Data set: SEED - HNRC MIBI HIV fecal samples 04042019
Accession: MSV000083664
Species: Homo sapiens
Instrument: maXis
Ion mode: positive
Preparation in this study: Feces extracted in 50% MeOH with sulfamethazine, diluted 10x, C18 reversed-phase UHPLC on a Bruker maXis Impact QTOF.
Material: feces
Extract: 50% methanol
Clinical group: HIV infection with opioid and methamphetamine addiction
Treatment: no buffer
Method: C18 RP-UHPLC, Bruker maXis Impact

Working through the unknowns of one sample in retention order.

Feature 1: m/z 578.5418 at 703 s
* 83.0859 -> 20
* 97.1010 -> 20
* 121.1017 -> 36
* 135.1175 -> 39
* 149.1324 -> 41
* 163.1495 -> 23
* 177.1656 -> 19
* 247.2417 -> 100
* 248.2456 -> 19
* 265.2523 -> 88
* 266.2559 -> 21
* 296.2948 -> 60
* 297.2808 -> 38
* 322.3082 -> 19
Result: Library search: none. Formula: undetermined. By mass alone: 163.1495 C12H19+, 149.1324 C11H17+, 135.1175 C10H15+, 121.1017 C9H13+, 97.1010 C7H13+, 83.0859 C6H11+.

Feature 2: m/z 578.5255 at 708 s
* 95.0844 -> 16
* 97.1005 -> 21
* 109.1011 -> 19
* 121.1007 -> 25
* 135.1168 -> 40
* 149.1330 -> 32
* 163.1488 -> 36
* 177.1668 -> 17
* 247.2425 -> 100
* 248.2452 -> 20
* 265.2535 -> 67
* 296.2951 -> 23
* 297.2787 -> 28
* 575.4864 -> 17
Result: Ion formula probably C37H69O4+. The selected precursor is its M+1 isotope peak.

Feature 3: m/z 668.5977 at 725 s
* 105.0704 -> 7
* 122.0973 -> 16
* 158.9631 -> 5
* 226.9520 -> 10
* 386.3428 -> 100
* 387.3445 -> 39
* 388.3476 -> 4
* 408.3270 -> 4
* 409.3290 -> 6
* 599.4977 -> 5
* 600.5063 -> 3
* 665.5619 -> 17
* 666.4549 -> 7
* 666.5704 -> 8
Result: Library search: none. Formula: undetermined. By mass alone: 122.0973 C8H12N+, 105.0704 C8H9+.
